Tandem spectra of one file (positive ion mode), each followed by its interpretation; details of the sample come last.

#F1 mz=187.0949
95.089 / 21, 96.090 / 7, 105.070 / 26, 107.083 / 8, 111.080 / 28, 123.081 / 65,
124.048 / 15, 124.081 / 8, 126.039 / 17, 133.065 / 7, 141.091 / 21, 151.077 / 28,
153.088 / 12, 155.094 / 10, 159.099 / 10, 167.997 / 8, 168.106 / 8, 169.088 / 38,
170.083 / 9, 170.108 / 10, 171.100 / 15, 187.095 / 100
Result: Best ion formula, uncertain: C9H15O4+. Elutes at 2.4 min.

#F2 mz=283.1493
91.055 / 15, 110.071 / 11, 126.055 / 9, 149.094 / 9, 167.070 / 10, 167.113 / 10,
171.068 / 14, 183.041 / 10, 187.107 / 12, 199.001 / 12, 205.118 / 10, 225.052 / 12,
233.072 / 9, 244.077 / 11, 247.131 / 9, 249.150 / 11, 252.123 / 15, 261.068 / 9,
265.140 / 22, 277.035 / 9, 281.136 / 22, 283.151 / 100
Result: Mass differences fit H2O to 265.140. No confident formula. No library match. Elutes at 2.4 min.

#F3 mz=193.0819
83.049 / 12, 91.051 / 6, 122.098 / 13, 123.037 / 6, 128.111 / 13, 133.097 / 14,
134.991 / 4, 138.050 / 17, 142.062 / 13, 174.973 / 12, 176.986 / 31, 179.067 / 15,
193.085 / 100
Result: Best ion formula, uncertain: C9H14NaO3+. A better scan would help confirm this. Elutes at 2.4 min.

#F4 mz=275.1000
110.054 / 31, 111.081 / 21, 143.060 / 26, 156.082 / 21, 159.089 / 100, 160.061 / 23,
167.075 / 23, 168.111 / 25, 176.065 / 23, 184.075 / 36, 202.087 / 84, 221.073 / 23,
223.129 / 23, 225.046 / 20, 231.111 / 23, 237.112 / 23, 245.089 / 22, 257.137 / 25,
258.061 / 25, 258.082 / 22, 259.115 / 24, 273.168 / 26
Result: Mass differences fit CH2O to 245.089, CO2 to 231.111, C5H8O4 to 143.060. No confident formula. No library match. Elutes at 2.5 min.

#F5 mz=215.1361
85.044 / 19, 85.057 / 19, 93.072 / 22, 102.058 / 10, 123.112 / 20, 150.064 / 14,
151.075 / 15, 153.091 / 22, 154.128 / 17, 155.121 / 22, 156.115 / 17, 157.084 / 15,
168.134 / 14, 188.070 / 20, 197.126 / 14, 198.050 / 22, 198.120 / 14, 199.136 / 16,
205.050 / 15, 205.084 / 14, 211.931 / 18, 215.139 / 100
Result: Best ion formula, uncertain: C10H19N2O3+. A better scan would help confirm this. Elutes at 2.5 min.

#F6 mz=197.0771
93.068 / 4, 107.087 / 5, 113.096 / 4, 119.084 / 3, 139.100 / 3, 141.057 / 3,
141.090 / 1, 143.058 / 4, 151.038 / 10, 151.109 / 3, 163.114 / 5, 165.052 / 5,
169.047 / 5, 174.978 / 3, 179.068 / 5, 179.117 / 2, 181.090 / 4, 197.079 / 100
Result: Best ion formula, uncertain: C8H14NaO4+. A better scan would help confirm this. Elutes at 2.5 min.
Fragment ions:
113.096 C7H13O+ loss of CHNaO3
151.038 C6H8NaO3+ loss of C2H6O
165.052 C7H10NaO3+ loss of CH4O
169.047 C6H10NaO4+ loss of C2H4
179.068 C8H12NaO3+ loss of H2O
197.079 C8H14NaO4+ (precursor)
Ranked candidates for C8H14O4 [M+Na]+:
2-(2-methyl-1,3-dioxolan-2-yl)ethyl acetate, CC(=O)OCCC1(C)OCCO1, p=0.10
something else, p=0.90

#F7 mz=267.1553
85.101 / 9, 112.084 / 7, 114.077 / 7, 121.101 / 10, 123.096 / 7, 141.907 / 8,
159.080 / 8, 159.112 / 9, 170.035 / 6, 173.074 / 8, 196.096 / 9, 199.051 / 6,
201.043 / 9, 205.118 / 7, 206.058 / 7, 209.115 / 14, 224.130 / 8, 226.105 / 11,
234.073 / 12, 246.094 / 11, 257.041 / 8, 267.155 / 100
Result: Best ion formula, uncertain: C13H24NaO4+. A better scan would help confirm this. Elutes at 2.6 min.

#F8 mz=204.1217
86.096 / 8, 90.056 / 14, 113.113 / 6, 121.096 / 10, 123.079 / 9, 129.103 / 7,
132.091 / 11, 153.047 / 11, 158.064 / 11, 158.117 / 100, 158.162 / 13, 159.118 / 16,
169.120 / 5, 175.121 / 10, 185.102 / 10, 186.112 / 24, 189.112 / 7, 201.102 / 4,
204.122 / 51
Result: Best ion formula, uncertain: C9H18NO4+. Likely class: Carboxylic acids and derivatives. Elutes at 2.6 min.
Fragment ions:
86.096 C5H12N+ loss of C4H6O4
90.056 C3H8NO2+ loss of C6H10O2
123.079 C8H11O+ loss of CH7NO3
158.117 C8H16NO2+ loss of CH2O2
186.112 C9H16NO3+ loss of H2O
204.122 C9H18NO4+ (precursor)

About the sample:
Organism or sample type: Homo sapiens
Acquired on: maXis
Time: Week 4
Method: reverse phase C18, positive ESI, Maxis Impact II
Clinical group: healthy
Material: skin swab, lower back
Title: Lululemon clothes study
